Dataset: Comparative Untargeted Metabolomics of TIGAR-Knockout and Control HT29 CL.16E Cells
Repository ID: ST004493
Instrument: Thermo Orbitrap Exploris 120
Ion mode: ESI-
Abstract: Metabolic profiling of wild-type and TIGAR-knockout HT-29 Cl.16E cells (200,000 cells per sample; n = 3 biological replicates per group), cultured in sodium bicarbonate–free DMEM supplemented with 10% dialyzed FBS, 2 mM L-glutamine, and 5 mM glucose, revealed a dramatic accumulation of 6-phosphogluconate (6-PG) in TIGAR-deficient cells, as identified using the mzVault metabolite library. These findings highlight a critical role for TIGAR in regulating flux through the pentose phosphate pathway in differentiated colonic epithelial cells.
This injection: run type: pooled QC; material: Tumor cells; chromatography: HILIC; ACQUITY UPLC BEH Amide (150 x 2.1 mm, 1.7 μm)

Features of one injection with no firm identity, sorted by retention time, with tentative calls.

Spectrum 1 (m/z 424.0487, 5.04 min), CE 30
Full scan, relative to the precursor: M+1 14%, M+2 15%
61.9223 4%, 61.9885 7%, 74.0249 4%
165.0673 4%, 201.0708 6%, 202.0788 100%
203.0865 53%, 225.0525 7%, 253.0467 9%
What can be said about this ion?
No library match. Tentative formulas, best first: C13H18N3O9S2-, score 0.65. Top candidate: [M-H]- of C13H19N3O9S2.

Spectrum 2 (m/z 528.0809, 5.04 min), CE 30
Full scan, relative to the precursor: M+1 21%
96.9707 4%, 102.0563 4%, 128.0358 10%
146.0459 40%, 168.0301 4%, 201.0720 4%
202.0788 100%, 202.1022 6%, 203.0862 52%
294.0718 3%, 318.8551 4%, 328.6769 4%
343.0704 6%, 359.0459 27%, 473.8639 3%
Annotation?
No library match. No confident formula.

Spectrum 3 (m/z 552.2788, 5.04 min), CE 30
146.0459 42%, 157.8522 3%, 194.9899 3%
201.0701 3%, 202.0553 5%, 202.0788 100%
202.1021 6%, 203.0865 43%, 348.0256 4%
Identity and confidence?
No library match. No confident formula. The spectrum may be mixed.

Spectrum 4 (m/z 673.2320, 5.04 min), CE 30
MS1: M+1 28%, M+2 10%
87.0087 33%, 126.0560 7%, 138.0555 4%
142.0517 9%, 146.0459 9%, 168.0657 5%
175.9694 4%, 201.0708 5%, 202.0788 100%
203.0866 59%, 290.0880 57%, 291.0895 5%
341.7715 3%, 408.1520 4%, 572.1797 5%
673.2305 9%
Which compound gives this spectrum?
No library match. No confident formula.

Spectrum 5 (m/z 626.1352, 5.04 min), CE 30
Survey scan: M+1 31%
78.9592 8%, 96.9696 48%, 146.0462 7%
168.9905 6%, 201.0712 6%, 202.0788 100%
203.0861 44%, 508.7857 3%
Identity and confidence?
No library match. Tentative formulas, best first: C19H33NO20P-, score 0.25.

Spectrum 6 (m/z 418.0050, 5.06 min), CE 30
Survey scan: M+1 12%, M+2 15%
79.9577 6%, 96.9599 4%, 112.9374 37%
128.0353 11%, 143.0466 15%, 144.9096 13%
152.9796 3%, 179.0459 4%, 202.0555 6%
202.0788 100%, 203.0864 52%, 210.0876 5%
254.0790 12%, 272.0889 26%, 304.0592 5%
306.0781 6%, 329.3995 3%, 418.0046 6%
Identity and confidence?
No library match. Tentative formulas, best first: C18H12NO7S2-, score 0.15.

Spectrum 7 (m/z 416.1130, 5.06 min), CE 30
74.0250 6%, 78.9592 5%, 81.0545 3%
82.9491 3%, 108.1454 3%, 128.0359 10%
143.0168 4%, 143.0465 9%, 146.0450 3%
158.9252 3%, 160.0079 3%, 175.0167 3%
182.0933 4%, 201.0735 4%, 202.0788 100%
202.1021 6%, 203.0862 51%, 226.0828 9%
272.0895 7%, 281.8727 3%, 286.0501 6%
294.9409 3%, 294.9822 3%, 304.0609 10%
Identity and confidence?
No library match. Tentative formulas, best first: C16H22N3O8S-, score 0.48. The spectrum may be mixed.

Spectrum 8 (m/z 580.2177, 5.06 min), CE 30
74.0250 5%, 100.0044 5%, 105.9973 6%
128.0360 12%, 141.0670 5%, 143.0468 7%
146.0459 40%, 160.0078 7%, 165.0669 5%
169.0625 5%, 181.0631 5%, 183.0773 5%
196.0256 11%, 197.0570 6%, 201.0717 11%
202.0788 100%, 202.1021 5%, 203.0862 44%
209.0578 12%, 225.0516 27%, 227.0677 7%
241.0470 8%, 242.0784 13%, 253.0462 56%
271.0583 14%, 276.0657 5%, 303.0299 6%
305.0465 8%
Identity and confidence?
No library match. Tentative formulas, best first: C23H38N3O12S-, score 0.28. The spectrum may be mixed.

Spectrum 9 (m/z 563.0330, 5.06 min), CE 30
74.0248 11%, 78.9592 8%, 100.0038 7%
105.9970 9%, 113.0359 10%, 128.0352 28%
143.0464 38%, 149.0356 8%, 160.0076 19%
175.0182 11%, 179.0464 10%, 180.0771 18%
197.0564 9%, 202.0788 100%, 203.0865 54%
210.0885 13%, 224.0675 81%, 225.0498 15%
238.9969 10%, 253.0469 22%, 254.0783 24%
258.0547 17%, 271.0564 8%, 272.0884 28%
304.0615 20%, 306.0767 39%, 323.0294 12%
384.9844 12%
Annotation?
Best ion formula, uncertain: C15H21N2O17P2-. The call may need more than this one scan. The spectrum may be mixed.
Chance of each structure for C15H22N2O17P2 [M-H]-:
- O=C1C(O)C(CO)OC(OP(=O)(O)OP(=O)(O)OCC2OC(n3ccc(=O)[nH]c3=O)C(O)C2O)C1O (38%)
- something else (62%)
Peaks:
- 384.9844 = C9H11N2O11P2-
- 304.0615 = C14H13N2O4P-•
- 253.0469 = C10H9N2O6-
- 238.9969 = C6H8O8P-
- 197.0564 = C8H9N2O4-
- 179.0464 = C8H7N2O3-
- 149.0356 = C7H5N2O2-
- 143.0464 = C5H7N2O3-
- 128.0352 = C5H6NO3-
- 113.0359 = C4H5N2O2-
- 100.0038 = C3H2NO3-
- 78.9592 = O3P-
- 74.0248 = C2H4NO2-

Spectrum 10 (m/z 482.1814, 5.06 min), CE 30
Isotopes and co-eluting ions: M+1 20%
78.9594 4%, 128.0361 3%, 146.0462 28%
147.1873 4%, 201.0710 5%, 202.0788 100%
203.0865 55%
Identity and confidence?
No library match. Tentative formulas, best first: C18H34N3O8P2-, score 0.41.

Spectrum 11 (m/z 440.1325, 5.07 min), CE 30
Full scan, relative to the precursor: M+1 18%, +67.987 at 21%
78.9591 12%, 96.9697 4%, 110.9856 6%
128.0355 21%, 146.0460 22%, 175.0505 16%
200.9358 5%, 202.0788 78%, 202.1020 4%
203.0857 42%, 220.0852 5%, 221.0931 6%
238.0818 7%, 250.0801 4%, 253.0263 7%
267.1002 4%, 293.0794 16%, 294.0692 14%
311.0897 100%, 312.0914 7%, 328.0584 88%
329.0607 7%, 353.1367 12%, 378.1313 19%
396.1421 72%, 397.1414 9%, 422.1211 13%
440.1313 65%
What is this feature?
[M-H]- of C19H19N7O6, probably folic acid, Nc1nc(=O)c2nc(CNc3ccc(C(=O)NC(CCC(=O)O)C(=O)O)cc3)cnc2[nH]1. Likely class: Carboxylic acids and derivatives.
Chance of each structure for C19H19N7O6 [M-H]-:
- folic acid, Nc1nc(=O)c2nc(CNc3ccc(C(=O)NC(CCC(=O)O)C(=O)O)cc3)cnc2[nH]1 (77%)
- Nc1nc2ncc(CNc3ccc(C(=O)C(CC(N)C(=O)O)C(=O)O)cc3)nc2c(=O)[nH]1 (7%)
- Nc1nc2nc(CNc3ccc(C(=O)NC(CCC(=O)O)C(=O)O)cc3)cnc2c(=O)[nH]1 (4%)
- something else (12%)
Peaks:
- 440.1313 = C19H18N7O6- (precursor)
- 422.1211 = C19H16N7O5- loss of H2O
- 396.1421 = C18H18N7O4- loss of CO2
- 378.1313 = C18H16N7O3- loss of CH2O3
- 353.1367 = C17H17N6O3- loss of C2HNO3
- 311.0897 = C14H11N6O3-
- 293.0794 = C14H9N6O2- from *C(=O)c1ccc(NCc2cnc3[nH]c(N)nc(=O)c3n2)cc1
- 267.1002 = C13H11N6O- from *c1ccc(NCc2cnc3[nH]c(N)nc(=O)c3n2)cc1
- 221.0931 = C11H13N2O3-
- 175.0505 = C9H7N2O2-
- 146.0460 = C5H8NO4- from *NC(CCC(=O)O)C(=O)O
- 128.0355 = C5H6NO3-

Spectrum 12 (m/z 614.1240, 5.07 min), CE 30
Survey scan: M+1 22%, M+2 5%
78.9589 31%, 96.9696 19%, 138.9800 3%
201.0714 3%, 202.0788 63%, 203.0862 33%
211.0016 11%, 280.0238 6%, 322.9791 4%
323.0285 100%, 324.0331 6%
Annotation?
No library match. Tentative formulas, best first: C20H29N3O17P-, score 0.48; C18H34NO18P2-, score 0.30.

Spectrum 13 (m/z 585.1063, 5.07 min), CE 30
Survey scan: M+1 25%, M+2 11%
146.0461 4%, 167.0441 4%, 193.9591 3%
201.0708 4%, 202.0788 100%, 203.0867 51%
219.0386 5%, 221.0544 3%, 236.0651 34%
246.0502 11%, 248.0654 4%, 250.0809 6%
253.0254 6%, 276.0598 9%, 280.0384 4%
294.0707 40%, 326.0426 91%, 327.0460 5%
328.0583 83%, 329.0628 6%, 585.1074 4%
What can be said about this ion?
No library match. Tentative formulas, best first: C19H25N2O19-, score 0.09.

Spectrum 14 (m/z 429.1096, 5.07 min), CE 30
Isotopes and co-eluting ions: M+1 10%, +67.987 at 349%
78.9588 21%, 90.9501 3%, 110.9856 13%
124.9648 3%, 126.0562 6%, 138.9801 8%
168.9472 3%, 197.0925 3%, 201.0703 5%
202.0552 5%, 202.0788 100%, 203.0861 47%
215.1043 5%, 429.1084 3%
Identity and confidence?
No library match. Tentative formulas, best first: C16H23N4O6P2-, score 0.19.

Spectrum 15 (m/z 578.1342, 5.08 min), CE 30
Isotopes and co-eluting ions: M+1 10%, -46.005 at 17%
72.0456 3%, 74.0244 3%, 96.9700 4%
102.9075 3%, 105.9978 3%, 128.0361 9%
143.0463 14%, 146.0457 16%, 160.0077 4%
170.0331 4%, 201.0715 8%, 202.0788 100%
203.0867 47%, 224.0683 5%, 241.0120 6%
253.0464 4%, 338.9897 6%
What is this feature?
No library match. No confident formula.

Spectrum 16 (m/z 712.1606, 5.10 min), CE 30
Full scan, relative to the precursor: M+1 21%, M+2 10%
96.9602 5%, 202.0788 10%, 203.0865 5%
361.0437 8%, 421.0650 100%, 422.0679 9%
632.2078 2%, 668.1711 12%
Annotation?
[M-H]- of C23H39NO22S; a weak lead is N-acetylneuraminlactose sulfate, CC(=O)NC1C(O)CC(OC2C(O)C(COS(=O)(=O)O)OC(OC3C(CO)OC(O)C(O)C3O)C2O)(C(=O)O)OC1C(O)C(O)CO or something close to it.
Chance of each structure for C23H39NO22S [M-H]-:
- N-acetylneuraminlactose sulfate, CC(=O)NC1C(O)CC(OC2C(O)C(COS(=O)(=O)O)OC(OC3C(CO)OC(O)C(O)C3O)C2O)(C(=O)O)OC1C(O)C(O)CO (15%)
- CC(=O)NC1C(O)CC(OC2C(O)C(COS(=O)(=O)O)OC(OCC3OC(O)C(O)C(O)C3O)C2O)(C(=O)O)OC1C(O)C(O)CO (6%)
- CC(=O)NC1C(O)CC(OC2C(O)C(CO)OC(OC3C(COS(=O)(=O)O)OC(O)C(O)C3O)C2O)(C(=O)O)OC1C(O)C(O)CO (in silico) (3%)
- something else (76%)
Peaks:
- 668.1711 = C22H38NO20S- loss of CO2
- 421.0650 = C12H21O14S-
- 361.0437 = C10H17O12S-
- 96.9602 = HO4S-

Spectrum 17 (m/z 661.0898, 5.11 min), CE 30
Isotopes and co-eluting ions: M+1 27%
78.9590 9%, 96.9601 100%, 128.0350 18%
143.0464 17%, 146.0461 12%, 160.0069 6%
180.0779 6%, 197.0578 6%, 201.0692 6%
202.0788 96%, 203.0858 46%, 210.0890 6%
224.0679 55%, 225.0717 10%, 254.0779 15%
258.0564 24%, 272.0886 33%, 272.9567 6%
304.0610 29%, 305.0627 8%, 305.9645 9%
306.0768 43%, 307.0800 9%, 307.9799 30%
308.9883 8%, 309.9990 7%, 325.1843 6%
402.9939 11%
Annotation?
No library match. No confident formula.

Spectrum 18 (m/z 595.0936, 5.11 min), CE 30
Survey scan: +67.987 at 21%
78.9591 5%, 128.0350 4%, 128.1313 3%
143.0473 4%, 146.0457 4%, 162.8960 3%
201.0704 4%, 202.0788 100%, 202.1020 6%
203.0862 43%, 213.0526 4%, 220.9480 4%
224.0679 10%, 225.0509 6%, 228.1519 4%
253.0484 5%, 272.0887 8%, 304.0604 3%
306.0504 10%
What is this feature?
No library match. No confident formula.

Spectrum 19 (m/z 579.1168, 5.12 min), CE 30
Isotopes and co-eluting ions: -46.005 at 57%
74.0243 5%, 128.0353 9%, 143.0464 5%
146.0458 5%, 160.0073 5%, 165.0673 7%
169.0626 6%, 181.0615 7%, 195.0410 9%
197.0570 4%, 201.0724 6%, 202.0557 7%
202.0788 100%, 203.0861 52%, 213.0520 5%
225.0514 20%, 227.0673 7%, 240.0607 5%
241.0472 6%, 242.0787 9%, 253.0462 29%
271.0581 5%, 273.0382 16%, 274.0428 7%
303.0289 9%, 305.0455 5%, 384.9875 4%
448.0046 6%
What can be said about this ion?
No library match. No confident formula.
